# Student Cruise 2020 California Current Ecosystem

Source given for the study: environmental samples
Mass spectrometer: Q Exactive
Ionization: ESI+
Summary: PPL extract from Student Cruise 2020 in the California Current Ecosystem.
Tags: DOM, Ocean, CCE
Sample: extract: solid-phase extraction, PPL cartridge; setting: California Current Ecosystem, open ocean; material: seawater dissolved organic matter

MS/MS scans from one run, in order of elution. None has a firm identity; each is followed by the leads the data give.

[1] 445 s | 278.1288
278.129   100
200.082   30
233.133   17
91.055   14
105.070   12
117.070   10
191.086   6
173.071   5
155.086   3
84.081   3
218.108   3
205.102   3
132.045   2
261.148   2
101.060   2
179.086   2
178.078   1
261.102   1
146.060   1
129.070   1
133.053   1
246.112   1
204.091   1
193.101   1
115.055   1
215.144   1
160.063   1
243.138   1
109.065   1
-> [M+H]+ of C17H15N3O; best candidate, uncertain: Coelenteramine, Nc1ncc(-c2ccc(O)cc2)nc1Cc1ccccc1. This scan alone may not settle the call. Estimated probability 0.64.
Possible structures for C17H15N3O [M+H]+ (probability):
Coelenteramine, Nc1ncc(-c2ccc(O)cc2)nc1Cc1ccccc1 64%
none of these 36%
Fragment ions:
84.081: C5H10N+ loss of C12H6N2O
91.055: C7H7+ loss of C10H9N3O
105.070: C8H9+ loss of C9H7N3O
117.070: C9H9+ loss of C8H7N3O
132.045: C8H6NO+ loss of C9H10N2
155.086: C12H11+ loss of C5H5N3O
173.071: C10H9N2O+ loss of C7H7N
179.086: C14H11+ loss of C3H5N3O
191.086: C15H11+ loss of C2H5N3O
200.082: C11H10N3O+ loss of C6H6
205.102: C16H13+ loss of CH3N3O
261.102: C17H13N2O+ loss of NH3
278.129: precursor

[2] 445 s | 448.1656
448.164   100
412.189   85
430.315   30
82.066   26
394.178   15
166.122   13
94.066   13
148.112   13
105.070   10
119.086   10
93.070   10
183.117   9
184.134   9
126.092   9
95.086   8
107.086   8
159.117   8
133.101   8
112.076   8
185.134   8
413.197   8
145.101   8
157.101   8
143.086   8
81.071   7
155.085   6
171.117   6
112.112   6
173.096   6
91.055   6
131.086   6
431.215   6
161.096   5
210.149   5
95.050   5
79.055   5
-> Fragments with one fitting formula: 171.117 C13H15+, 159.117 C12H15+, 157.101 C12H13+, 145.101 C11H13+, 143.086 C11H11+, 131.086 C10H11+, 126.092 C7H12NO+, 119.086 C9H11+, 112.112 C7H14N+, 112.076 C6H10NO+, 107.086 C8H11+, 105.070 C8H9+, 95.086 C7H11+, 95.050 C6H7O+, 94.066 C6H8N+, 93.070 C7H9+, 91.055 C7H7+, 82.066 C5H8N+, 79.055 C6H7+.

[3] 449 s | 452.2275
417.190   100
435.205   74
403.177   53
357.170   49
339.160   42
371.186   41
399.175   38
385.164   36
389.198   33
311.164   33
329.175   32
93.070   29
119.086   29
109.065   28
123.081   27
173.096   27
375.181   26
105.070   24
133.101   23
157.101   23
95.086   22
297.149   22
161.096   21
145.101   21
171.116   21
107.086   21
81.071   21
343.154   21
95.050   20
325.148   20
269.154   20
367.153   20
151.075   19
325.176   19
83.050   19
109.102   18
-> Likely formula C23H30O8 ([M+NH4]+, ion C23H34NO8+). Estimated probability 0.94.
Fragment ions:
81.071: C6H9+
83.050: C5H7O+
93.070: C7H9+
95.050: C6H7O+
95.086: C7H11+
105.070: C8H9+
107.086: C8H11+
109.065: C7H9O+
109.102: C8H13+
119.086: C9H11+
123.081: C8H11O+
145.101: C11H13+
151.075: C9H11O2+
157.101: C12H13+
161.096: C11H13O+
171.116: C13H15+
173.096: C12H13O+
269.154: C18H21O2+ loss of C5H13NO6
311.164: C20H23O3+ loss of C3H11NO5
329.175: C20H25O4+ loss of C3H9NO4
339.160: C21H23O4+ loss of C2H11NO4
343.154: C20H23O5+ loss of C3H11NO3
357.170: C21H25O5+ loss of C2H9NO3
371.186: C22H27O5+ loss of CH7NO3
375.181: C21H27O6+ loss of C2H7NO2
389.198: C22H29O6+ loss of CH5NO2
403.177: C22H27O7+ loss of CH7NO

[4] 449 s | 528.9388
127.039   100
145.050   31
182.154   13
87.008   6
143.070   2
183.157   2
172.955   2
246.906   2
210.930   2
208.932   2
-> Fragments with one fitting formula: 145.050 C6H9O4+, 127.039 C6H7O3+, 87.008 C3H3O3+.

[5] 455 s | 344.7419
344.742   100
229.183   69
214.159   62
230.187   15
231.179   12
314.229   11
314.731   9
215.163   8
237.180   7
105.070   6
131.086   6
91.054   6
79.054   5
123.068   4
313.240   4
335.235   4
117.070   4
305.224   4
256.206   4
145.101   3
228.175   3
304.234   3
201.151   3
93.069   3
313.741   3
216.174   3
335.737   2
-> Precursor loses CH2O to 314.731. Fragments with one fitting formula: 131.086 C10H11+, 117.070 C9H9+, 105.070 C8H9+.

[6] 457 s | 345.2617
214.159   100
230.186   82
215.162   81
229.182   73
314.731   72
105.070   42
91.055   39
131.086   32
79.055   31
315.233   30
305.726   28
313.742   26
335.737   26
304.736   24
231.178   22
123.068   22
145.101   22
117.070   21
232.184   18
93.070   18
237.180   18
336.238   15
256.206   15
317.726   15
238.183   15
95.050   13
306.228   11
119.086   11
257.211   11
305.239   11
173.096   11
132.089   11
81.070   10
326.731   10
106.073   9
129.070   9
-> Ion formula probably C22H34NO2+. What was isolated is the M+1 isotope of that ion. Estimated probability 0.84.

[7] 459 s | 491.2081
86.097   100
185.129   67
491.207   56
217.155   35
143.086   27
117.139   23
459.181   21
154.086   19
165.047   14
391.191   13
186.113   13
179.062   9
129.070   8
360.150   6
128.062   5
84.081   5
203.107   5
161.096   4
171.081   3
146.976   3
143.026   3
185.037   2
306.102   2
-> Ion formula probably C23H37Cl2N2O5+. Estimated probability 0.75.
Fragment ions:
84.081: C5H10N+
86.097: C5H12N+
117.139: C6H17N2+
129.070: C10H9+
143.086: C11H11+
154.086: C8H12NO2+
165.047: C10H10Cl+
179.062: C11H12Cl+
185.129: C9H17N2O2+
186.113: C9H16NO3+
203.107: C13H15O2+
217.155: C10H21N2O3+
360.150: C18H28Cl2NO2+ loss of C5H9NO3
391.191: C22H30ClNO3+•
491.207: precursor

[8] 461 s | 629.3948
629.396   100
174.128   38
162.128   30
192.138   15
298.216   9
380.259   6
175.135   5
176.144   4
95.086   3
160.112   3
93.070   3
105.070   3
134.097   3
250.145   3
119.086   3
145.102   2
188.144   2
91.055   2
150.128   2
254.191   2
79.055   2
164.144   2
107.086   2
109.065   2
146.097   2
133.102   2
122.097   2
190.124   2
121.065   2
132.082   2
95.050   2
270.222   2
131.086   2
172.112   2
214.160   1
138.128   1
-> Fragments with one fitting formula: 174.128 C12H16N+, 164.144 C11H18N+, 162.128 C11H16N+, 160.112 C11H14N+, 150.128 C10H16N+, 145.102 C11H13+, 134.097 C9H12N+, 119.086 C9H11+, 105.070 C8H9+, 95.086 C7H11+, 93.070 C7H9+, 91.055 C7H7+. Tentative formulas, best first: C39H53N2O5+ 0.48.

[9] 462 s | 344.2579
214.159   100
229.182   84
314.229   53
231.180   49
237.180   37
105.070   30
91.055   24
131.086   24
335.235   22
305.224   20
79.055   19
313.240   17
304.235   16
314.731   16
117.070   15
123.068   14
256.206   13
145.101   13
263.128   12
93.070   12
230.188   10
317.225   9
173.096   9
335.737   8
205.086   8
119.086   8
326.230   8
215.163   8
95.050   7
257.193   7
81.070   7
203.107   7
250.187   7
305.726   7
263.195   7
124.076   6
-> Likely formula C22H33NO2 ([M+H]+, ion C22H34NO2+). This scan alone may not settle the call. Estimated probability 0.79.
Fragment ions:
79.055: C6H7+
81.070: C6H9+
91.055: C7H7+
93.070: C7H9+
95.050: C6H7O+
105.070: C8H9+
117.070: C9H9+
119.086: C9H11+
123.068: C7H9NO+•
124.076: C7H10NO+
131.086: C10H11+
145.101: C11H13+ loss of C11H21NO2
173.096: C12H13O+ loss of C10H21NO
203.107: C13H15O2+ loss of C9H19N
214.159: C15H20N+ loss of C7H14O2
229.182: C16H23N+•
256.206: C18H26N+ loss of C4H8O2

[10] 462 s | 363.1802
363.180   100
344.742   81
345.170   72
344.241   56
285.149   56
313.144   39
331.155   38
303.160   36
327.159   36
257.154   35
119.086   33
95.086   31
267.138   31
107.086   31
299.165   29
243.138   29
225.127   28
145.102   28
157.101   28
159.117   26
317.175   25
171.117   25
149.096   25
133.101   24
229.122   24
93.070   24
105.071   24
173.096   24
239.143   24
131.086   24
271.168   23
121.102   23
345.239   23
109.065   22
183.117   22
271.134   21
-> Likely formula C20H26O6 ([M+H]+, ion C20H27O6+). Estimated probability 0.95.
Fragment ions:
93.070: C7H9+
95.086: C7H11+
105.071: C8H9+
107.086: C8H11+
109.065: C7H9O+
119.086: C9H11+
121.102: C9H13+
131.086: C10H11+
145.102: C11H13+
149.096: C10H13O+
157.101: C12H13+
159.117: C12H15+
171.117: C13H15+ loss of C7H12O6
173.096: C12H13O+ loss of C8H14O5
183.117: C14H15+ loss of C6H12O6
225.127: C16H17O+ loss of C4H10O5
229.122: C15H17O2+ loss of C5H10O4
239.143: C17H19O+ loss of C3H8O5
243.138: C16H19O2+ loss of C4H8O4
257.154: C17H21O2+ loss of C3H6O4
267.138: C18H19O2+ loss of C2H8O4
271.134: C17H19O3+ loss of C3H8O3
285.149: C18H21O3+ loss of C2H6O3
299.165: C19H23O3+ loss of CH2O2 + H2O
303.160: C18H23O4+ loss of C2H4O2
313.144: C19H21O4+ loss of CH6O2
317.175: C19H25O4+ loss of CH2O2
331.155: C19H23O5+ loss of CH4O
345.170: C20H25O5+ loss of H2O
363.180: precursor

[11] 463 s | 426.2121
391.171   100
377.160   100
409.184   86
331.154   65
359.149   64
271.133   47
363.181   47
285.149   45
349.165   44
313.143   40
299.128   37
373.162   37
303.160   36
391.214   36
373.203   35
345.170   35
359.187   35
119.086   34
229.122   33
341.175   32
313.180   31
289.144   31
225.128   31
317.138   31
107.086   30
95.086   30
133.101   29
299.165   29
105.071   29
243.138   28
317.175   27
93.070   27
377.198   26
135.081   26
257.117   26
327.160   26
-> Likely formula C21H28O8 ([M+NH4]+, ion C21H32NO8+). Estimated probability 0.96.
Fragment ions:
93.070: C7H9+
95.086: C7H11+
105.071: C8H9+
107.086: C8H11+
119.086: C9H11+
135.081: C9H11O+
225.128: C16H17O+
229.122: C15H17O2+ loss of C6H15NO6
243.138: C16H19O2+ loss of C5H13NO6
285.149: C18H21O3+ loss of C3H11NO5
289.144: C17H21O4+ loss of C4H11NO4
299.128: C18H19O4+ loss of C3H13NO4
299.165: C19H23O3+ loss of C2H9NO5
303.160: C18H23O4+ loss of C3H9NO4
313.143: C19H21O4+ loss of C2H11NO4
313.180: C20H25O3+ loss of CH7NO5
317.138: C18H21O5+ loss of C3H11NO3
317.175: C19H25O4+ loss of C2H7NO4
327.160: C20H23O4+ loss of CH9NO4
331.154: C19H23O5+ loss of C2H9NO3
345.170: C20H25O5+ loss of CH7NO3
349.165: C19H25O6+ loss of C2H7NO2
359.149: C20H23O6+ loss of CH9NO2
363.181: C20H27O6+ loss of CH5NO2
377.160: C20H25O7+ loss of CH7NO

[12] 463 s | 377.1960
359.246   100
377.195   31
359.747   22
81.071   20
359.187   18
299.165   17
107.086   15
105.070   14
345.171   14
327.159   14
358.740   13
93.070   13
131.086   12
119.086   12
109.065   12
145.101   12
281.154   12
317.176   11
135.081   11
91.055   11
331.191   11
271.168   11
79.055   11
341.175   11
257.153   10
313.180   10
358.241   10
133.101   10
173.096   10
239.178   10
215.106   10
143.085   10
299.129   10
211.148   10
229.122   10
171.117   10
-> Ion formula C21H29O6+; adduct and structure open. May be an in-source fragment. Estimated probability 1.00.
Fragment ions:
79.055: C6H7+
81.071: C6H9+
91.055: C7H7+
93.070: C7H9+
105.070: C8H9+
107.086: C8H11+
109.065: C7H9O+
119.086: C9H11+
131.086: C10H11+
135.081: C9H11O+
143.085: C11H11+
145.101: C11H13+
171.117: C13H15+
173.096: C12H13O+
229.122: C15H17O2+ loss of C6H12O4
281.154: C19H21O2+ loss of C2H8O4
299.129: C18H19O4+ loss of C3H10O2
299.165: C19H23O3+ loss of C2H6O3
313.180: C20H25O3+ loss of CH2O2 + H2O
317.176: C19H25O4+ loss of C2H4O2
327.159: C20H23O4+ loss of CH6O2
331.191: C20H27O4+ loss of CH2O2
341.175: C21H25O4+ loss of 2 H2O
345.171: C20H25O5+ loss of CH4O
359.187: C21H27O5+ loss of H2O
377.195: precursor

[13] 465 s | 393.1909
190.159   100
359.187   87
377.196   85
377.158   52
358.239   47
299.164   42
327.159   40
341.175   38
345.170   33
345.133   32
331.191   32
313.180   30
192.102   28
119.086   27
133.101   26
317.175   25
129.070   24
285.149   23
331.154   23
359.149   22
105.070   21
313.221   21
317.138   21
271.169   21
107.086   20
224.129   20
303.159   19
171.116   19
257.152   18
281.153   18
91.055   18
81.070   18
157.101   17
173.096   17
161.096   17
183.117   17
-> Ion formula probably C21H29O7+. Estimated probability 0.81.
Fragment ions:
81.070: C6H9+
91.055: C7H7+
105.070: C8H9+
107.086: C8H11+
119.086: C9H11+
129.070: C10H9+
157.101: C12H13+
161.096: C11H13O+
171.116: C13H15+
173.096: C12H13O+
183.117: C14H15+
271.169: C18H23O2+ loss of C3H6O5
281.153: C19H21O2+ loss of C2H8O5
285.149: C18H21O3+ loss of C3H8O4
299.164: C19H23O3+ loss of C2H6O4
303.159: C18H23O4+ loss of C3H6O3
313.180: C20H25O3+ loss of CH4O4
317.175: C19H25O4+ loss of C2H4O3
327.159: C20H23O4+ loss of CH6O3
331.191: C20H27O4+ loss of CH2O3
345.170: C20H25O5+ loss of CH4O2

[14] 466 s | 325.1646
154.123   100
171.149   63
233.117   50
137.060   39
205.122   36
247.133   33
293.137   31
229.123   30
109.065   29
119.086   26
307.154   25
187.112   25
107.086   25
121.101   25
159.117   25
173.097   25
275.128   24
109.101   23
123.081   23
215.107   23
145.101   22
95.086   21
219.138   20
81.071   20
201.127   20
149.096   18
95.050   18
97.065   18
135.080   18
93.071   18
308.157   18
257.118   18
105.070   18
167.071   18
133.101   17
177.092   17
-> Likely formula C17H24O6 ([M+H]+, ion C17H25O6+). Estimated probability 0.82.
Fragment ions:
81.071: C6H9+
93.071: C7H9+
95.050: C6H7O+
95.086: C7H11+
97.065: C6H9O+
105.070: C8H9+
107.086: C8H11+
109.065: C7H9O+
109.101: C8H13+
119.086: C9H11+
121.101: C9H13+
123.081: C8H11O+
135.080: C9H11O+ loss of C8H14O5
137.060: C8H9O2+ loss of C9H16O4
145.101: C11H13+ loss of C6H12O6
149.096: C10H13O+ loss of C7H12O5
159.117: C12H15+ loss of C5H10O6
167.071: C9H11O3+ loss of C8H14O3
173.097: C12H13O+ loss of C5H12O5
177.092: C11H13O2+ loss of C6H12O4
187.112: C13H15O+ loss of C4H10O5
201.127: C14H17O+ loss of C3H8O5
205.122: C13H17O2+ loss of C4H8O4
215.107: C14H15O2+ loss of C3H10O4
219.138: C14H19O2+ loss of C3H6O4
229.123: C15H17O2+ loss of C2H8O4
247.133: C15H19O3+ loss of C2H6O3
257.118: C16H17O3+ loss of CH8O3
275.128: C16H19O4+ loss of CH6O2
307.154: C17H23O5+ loss of H2O

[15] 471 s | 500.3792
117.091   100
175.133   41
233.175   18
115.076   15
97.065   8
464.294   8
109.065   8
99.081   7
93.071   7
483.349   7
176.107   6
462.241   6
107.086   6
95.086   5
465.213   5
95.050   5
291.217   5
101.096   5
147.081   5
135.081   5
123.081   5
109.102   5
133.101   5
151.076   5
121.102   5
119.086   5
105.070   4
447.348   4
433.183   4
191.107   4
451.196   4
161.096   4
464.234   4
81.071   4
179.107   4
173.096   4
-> Likely PPG (8), CC(O)COC(C)COC(C)COC(C)COC(C)COC(C)COC(C)COC(C)CO or a close isomer (C24H50O9, [M+NH4]+). Likely class: Organooxygen compounds. Estimated probability 0.82.
Possible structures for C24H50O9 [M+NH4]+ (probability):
PPG (8), CC(O)COC(C)COC(C)COC(C)COC(C)COC(C)COC(C)COC(C)CO 22%
none of these 78%
Fragment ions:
93.071: C7H9+
95.050: C6H7O+
95.086: C7H11+
97.065: C6H9O+
99.081: C6H11O+
101.096: C6H13O+
105.070: C8H9+
107.086: C8H11+
109.065: C7H9O+
109.102: C8H13+
115.076: C6H11O2+
117.091: C6H13O2+
119.086: C9H11+
121.102: C9H13+
123.081: C8H11O+
135.081: C9H11O+
147.081: C10H11O+
151.076: C9H11O2+
175.133: C9H19O3+
176.107: C11H14NO+
191.107: C12H15O2+
233.175: C12H25O4+
